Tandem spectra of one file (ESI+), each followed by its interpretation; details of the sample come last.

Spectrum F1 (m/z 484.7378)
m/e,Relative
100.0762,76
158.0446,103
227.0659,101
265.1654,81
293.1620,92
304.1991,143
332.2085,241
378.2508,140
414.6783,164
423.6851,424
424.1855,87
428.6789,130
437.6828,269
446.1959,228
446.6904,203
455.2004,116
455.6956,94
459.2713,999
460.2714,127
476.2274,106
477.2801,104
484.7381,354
Fragments with one fitting formula: 100.0762 C5H10NO+. Retention time: 1.9 min.

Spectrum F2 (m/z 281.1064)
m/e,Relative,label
81.0453,55,C4H5N2+
82.0531,9,
84.0812,9,
91.0547,9,
119.0492,11,
120.0808,14,
122.0715,300,C6H8N3+
123.0793,759,C6H9N3+•
136.0757,151,C8H10NO+
146.0602,17,
160.0427,13,
165.0555,22,
165.0770,113,C7H9N4O+
175.1119,9,
182.0814,31,
203.1072,9,
215.1395,12,
217.1233,9,
246.0757,11,
251.0972,9,
263.1024,10,
281.1066,999,C12H17N4O2S+ precursor
Tentatively Cc1ncc(Cn2c(C)c(CCO)sc2=O)c(N)n1 (C12H16N4O2S, [M+H]+). (p = 0.64). Retention time: 2.0 min.
Possible structures for C12H16N4O2S [M+H]+ (probability): Cc1ncc(Cn2c(C)c(CCO)sc2=O)c(N)n1 0.64; something else 0.36

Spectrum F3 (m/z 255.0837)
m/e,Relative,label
85.0402,34,
85.0765,46,
100.0761,64,
107.0855,41,C8H11+
109.0264,92,C4H6NaO2+
111.0558,37,
121.1014,37,
127.0865,56,
135.0805,37,C9H11O+
138.0297,130,
152.0822,35,
156.1018,80,
157.1051,110,
169.0472,308,C6H10NaO4+ (loss of C4H6O2)
180.0767,155,
194.1297,87,
197.1288,50,
198.0870,98,
209.1319,32,
237.0970,39,
237.1335,61,
255.0835,999,C10H16NaO6+ precursor
Tentative composition C10H16NaO6+. (p = 0.58). Retention time: 1.8 min.

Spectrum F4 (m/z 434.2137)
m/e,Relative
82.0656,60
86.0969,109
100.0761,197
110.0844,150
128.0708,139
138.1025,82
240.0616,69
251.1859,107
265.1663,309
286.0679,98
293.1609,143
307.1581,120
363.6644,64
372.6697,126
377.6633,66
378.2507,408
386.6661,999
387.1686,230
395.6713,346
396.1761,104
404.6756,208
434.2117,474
Fragments with one fitting formula: 138.1025 C7H12N3+, 128.0708 C6H10NO2+, 100.0761 C5H10NO+, 86.0969 C5H12N+, 82.0656 C5H8N+. Retention time: 1.8 min.

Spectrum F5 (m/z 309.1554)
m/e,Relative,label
81.0453,18,C4H5N2+
99.0448,9,
122.0715,207,C6H8N3+
123.0792,15,
137.0828,8,
137.1078,9,
139.0984,11,
152.0707,6,
165.1135,30,
170.0815,7,
189.1135,35,
193.1091,7,
201.1138,7,
202.0983,6,
211.1189,109,C9H15N4O2+ (loss of C5H6O2)
219.1239,9,
251.2117,57,
261.1345,126,C13H17N4O2+ (loss of CH4O2)
273.1330,10,
279.1447,47,
291.1450,347,C14H19N4O3+ (loss of H2O)
309.1555,999,C14H21N4O4+ precursor
Tentative composition C14H21N4O4+. (p = 0.67). Retention time: 2.1 min.

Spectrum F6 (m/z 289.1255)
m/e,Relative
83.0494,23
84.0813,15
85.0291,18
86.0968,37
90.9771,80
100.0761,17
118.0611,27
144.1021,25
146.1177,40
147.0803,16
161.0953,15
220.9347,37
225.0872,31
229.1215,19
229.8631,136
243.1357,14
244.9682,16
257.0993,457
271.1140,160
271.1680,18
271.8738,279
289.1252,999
Mass differences fit CH4O to 257.0993. Fragments with one fitting formula: 146.1177 C7H16NO2+, 144.1021 C7H14NO2+, 86.0968 C5H12N+. Retention time: 1.9 min.

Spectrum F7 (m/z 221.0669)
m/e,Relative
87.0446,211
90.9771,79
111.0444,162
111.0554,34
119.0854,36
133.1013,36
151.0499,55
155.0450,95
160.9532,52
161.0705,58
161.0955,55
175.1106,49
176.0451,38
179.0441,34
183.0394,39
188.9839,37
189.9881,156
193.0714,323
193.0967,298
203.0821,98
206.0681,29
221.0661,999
Composition C9H9N4O3+; not identified further. Another ion of the same compound would help confirm this. Retention time: 2.2 min.

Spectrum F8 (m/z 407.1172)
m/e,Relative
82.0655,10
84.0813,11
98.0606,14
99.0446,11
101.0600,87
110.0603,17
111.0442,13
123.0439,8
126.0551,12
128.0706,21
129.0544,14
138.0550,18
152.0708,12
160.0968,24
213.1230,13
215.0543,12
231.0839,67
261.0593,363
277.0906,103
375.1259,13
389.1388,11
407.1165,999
Candidate ion formulas, none certain: C21H19N4O3S+, score 0.39. Mass differences fit C6H10O4 to 261.0593. Fragments with one fitting formula: 160.0968 C7H14NO3+, 128.0706 C6H10NO2+, 101.0600 C5H9O2+. Retention time: 2.0 min.

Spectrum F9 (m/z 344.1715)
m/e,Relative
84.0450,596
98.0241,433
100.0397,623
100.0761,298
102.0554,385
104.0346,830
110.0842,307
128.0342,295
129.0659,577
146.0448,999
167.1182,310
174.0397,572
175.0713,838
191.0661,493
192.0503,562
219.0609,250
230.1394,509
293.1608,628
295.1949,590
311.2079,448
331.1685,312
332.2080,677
Fragments with one fitting formula: 167.1182 C9H15N2O+, 129.0659 C5H9N2O2+, 128.0342 C5H6NO3+, 104.0346 C3H6NO3+, 102.0554 C4H8NO2+, 100.0761 C5H10NO+, 100.0397 C4H6NO2+, 98.0241 C4H4NO2+, 84.0450 C4H6NO+. Retention time: 2.0 min.

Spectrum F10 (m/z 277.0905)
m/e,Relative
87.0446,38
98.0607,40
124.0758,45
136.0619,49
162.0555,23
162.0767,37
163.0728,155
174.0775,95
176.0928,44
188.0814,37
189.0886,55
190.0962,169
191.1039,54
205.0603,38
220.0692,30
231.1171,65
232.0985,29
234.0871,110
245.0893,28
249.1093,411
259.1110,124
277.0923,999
Composition C10H14N4NaO4+; not identified further. Another ion of the same compound would help confirm this. Retention time: 2.2 min.

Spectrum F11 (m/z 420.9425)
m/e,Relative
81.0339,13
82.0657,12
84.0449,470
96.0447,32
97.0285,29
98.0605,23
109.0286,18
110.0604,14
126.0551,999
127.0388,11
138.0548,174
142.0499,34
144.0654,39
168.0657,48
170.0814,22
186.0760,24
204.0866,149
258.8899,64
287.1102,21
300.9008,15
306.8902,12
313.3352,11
Fragments with one fitting formula: 126.0551 C6H8NO2+, 84.0449 C4H6NO+. Retention time: 1.9 min.

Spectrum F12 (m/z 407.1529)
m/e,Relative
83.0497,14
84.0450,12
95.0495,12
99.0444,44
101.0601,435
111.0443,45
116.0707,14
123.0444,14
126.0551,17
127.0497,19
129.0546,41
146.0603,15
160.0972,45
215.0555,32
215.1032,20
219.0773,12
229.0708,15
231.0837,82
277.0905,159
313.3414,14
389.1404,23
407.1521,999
Fragments with one fitting formula: 160.0972 C7H14NO3+, 129.0546 C6H9O3+, 111.0443 C6H7O2+, 101.0601 C5H9O2+, 99.0444 C5H7O2+. Retention time: 2.1 min.

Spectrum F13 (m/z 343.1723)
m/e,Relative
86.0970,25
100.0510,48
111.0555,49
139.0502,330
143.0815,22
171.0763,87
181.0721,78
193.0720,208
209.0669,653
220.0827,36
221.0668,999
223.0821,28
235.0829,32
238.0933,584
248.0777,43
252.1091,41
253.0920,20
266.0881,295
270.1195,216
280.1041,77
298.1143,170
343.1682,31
Mass differences fit C2H7N to 298.1143. Fragments with one fitting formula: 171.0763 C7H11N2O3+, 139.0502 C6H7N2O2+. Retention time: 2.2 min.

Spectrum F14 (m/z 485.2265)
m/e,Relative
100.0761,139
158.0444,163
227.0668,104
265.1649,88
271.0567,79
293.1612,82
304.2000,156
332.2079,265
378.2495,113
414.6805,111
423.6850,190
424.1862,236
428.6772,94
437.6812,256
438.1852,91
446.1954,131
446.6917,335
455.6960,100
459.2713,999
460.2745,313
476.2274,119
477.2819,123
Fragments with one fitting formula: 100.0761 C5H10NO+. Retention time: 2.0 min.

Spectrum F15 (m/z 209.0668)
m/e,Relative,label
93.0707,26,
107.0862,36,
109.0763,56,C6H9N2+ (loss of C2N2O3)
110.0968,110,
121.1012,33,
123.0922,69,
125.0346,67,C5H5N2O2+ (loss of C3H4N2O)
131.0603,54,
135.0809,30,
136.1120,72,
139.0502,182,C6H7N2O2+ (loss of C2H2N2O)
143.0451,257,C5H7N2O3+ (loss of C3H2N2)
149.0963,44,
163.1113,29,
163.1230,230,
164.0455,173,C7H6N3O2+ (loss of CH3NO)
181.0720,999,C7H9N4O2+ (loss of CO)
181.0977,44,
182.0563,42,C7H8N3O3+ (loss of HCN)
191.1193,66,
192.1382,55,
209.0666,820,C8H9N4O3+ precursor
Tentative composition C8H9N4O3+. (p = 0.65). Retention time: 2.2 min.

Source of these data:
Source given for the study: environmental samples
Mass spectrometer: Q Exactive
Preparation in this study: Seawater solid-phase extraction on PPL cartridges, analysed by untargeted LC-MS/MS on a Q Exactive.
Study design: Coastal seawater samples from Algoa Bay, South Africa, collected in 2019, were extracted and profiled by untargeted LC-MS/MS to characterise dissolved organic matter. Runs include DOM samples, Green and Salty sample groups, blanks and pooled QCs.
Material: coastal sea water DOM
Extract: PPL solid-phase extraction
Study: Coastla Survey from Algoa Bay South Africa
